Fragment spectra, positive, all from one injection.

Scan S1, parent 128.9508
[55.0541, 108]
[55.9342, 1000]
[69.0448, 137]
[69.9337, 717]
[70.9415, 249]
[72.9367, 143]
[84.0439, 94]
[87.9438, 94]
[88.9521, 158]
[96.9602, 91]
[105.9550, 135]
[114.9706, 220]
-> Likely inorganic or metal-containing ion. (p = 0.80). It comes off at 2.2 min.

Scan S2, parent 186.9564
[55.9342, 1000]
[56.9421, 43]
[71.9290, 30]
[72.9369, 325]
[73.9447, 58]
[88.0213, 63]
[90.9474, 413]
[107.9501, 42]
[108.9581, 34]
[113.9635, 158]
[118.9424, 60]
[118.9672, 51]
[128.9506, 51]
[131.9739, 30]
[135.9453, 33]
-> Likely inorganic or metal-containing ion. (p = 0.80). It comes off at 2.2 min.

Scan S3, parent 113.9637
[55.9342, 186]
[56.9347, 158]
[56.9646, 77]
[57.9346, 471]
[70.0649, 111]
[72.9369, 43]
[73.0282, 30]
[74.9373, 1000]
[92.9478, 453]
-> Likely inorganic or metal-containing ion. (p = 0.80). It comes off at 2.2 min.

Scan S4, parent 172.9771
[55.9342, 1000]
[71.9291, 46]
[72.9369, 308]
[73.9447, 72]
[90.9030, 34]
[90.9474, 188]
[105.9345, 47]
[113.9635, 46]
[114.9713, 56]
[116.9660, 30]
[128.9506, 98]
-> Likely inorganic or metal-containing ion. (p = 0.80). It comes off at 2.2 min.

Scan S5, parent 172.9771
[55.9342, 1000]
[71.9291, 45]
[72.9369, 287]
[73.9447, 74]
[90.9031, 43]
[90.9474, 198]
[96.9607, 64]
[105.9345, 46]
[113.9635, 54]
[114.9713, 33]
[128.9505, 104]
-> Likely inorganic or metal-containing ion. (p = 0.80). It comes off at 2.3 min.

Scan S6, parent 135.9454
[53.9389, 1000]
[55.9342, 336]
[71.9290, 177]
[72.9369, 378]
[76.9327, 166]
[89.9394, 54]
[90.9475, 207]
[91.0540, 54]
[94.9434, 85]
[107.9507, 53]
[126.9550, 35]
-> Likely inorganic or metal-containing ion. (p = 0.80). It comes off at 2.3 min.

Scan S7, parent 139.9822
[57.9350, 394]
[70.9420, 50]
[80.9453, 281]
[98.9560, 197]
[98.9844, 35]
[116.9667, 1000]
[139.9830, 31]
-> Likely inorganic or metal-containing ion. (p = 0.80). It comes off at 2.3 min.

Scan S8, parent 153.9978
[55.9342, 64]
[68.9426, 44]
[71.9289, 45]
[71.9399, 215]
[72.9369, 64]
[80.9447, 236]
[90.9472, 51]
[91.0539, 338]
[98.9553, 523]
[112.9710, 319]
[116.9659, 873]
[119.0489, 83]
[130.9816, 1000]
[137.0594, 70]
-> Likely inorganic or metal-containing ion. (p = 0.80). It comes off at 2.3 min.

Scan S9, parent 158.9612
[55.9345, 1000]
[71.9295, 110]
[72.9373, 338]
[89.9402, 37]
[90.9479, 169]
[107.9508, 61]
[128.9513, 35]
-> Likely inorganic or metal-containing ion. (p = 0.80). It comes off at 2.3 min.

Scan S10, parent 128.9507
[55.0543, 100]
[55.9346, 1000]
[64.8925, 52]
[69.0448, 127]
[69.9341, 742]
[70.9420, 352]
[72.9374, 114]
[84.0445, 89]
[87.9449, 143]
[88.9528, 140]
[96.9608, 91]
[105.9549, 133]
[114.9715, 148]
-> Likely inorganic or metal-containing ion. (p = 0.80). It comes off at 2.3 min.

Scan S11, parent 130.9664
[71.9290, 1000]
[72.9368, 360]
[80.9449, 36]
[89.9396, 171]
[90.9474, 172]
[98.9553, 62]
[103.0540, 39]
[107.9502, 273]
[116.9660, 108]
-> Likely inorganic or metal-containing ion. (p = 0.80). It comes off at 2.3 min.

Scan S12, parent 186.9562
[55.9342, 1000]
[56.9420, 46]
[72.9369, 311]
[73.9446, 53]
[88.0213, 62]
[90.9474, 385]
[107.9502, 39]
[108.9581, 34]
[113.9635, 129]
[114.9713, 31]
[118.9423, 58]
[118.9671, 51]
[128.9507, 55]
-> Likely inorganic or metal-containing ion. (p = 0.80). It comes off at 2.3 min.

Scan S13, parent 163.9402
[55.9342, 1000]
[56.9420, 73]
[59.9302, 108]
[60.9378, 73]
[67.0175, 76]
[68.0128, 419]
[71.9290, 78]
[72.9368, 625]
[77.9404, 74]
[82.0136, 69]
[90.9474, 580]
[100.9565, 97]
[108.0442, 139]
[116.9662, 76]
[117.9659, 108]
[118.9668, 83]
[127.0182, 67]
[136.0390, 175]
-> Likely iron adduct ion: FeC2H4O5+. (p = 0.79). It comes off at 2.3 min.

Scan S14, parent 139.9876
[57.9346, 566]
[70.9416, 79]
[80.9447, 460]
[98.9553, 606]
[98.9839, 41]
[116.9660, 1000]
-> Likely inorganic or metal-containing ion. (p = 0.80). It comes off at 2.3 min.

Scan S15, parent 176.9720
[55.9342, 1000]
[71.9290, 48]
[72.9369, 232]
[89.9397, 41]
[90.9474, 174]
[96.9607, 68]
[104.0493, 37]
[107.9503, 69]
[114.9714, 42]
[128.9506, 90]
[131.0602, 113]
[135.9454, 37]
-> Likely inorganic or metal-containing ion. (p = 0.80). It comes off at 2.3 min.

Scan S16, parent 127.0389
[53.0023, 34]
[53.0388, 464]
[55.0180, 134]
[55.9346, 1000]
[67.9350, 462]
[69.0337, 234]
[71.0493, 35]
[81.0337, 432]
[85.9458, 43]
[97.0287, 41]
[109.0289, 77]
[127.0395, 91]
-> Composition C6H7O3+; not identified further. Some main peaks are unassigned, so the spectrum may be mixed. It comes off at 2.4 min.

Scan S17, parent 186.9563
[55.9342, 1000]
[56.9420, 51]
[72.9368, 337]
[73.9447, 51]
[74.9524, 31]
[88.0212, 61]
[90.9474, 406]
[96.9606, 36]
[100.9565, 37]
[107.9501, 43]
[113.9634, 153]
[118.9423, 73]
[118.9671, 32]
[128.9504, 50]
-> Likely inorganic or metal-containing ion. (p = 0.80). It comes off at 2.4 min.

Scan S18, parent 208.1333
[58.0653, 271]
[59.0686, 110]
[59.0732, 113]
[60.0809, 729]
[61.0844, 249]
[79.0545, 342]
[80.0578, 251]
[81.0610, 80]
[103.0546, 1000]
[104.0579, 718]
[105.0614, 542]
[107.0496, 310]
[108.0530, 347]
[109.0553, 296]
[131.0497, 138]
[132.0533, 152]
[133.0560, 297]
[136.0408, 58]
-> Composition C12H18NO2+; not identified further. Some main peaks are unassigned, so the spectrum may be mixed. It comes off at 2.4 min.

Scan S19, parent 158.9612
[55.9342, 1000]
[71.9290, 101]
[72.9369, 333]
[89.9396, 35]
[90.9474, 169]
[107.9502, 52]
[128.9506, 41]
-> Likely inorganic or metal-containing ion. (p = 0.80). It comes off at 2.4 min.

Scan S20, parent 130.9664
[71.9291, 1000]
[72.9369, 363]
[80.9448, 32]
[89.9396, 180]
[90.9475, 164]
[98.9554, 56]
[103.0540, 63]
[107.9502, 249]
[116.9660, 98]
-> Likely inorganic or metal-containing ion. (p = 0.80). It comes off at 2.4 min.

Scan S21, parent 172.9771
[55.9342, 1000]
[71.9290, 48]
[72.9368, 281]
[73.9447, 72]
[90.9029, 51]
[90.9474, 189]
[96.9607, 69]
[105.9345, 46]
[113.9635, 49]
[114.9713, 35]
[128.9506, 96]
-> Likely inorganic or metal-containing ion. (p = 0.80). It comes off at 2.4 min.

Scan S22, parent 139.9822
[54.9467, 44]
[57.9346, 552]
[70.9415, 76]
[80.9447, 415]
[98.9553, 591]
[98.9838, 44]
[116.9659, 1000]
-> Likely inorganic or metal-containing ion. (p = 0.80). It comes off at 2.4 min.

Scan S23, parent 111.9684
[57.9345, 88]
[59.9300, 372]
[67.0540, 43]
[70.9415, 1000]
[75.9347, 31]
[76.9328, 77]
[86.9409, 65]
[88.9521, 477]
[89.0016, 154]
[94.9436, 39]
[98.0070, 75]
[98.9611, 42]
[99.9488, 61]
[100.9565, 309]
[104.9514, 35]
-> Likely inorganic or metal-containing ion. (p = 0.80). It comes off at 2.4 min.

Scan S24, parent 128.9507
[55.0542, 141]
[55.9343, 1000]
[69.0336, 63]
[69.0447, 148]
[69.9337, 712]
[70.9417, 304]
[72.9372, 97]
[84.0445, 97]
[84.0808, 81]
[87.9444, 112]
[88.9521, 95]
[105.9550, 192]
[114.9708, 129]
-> Likely inorganic or metal-containing ion. (p = 0.80). It comes off at 2.4 min.

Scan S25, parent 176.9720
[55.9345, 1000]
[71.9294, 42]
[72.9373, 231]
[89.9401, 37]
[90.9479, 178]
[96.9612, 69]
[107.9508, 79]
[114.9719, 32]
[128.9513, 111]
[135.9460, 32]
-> Likely inorganic or metal-containing ion. (p = 0.80). It comes off at 2.5 min.

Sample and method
Organism: Piper
Instrument: Orbitrap ID-X
Preparation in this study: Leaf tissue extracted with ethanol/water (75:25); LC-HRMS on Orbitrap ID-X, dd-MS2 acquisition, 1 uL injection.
Sample: extract: ethanol/water 75:25; material: leaf; method: LC-HRMS Orbitrap ID-X, dd-MS2, 1 uL injection
Project: Piper Plants LC-HRMS Screening
Keywords: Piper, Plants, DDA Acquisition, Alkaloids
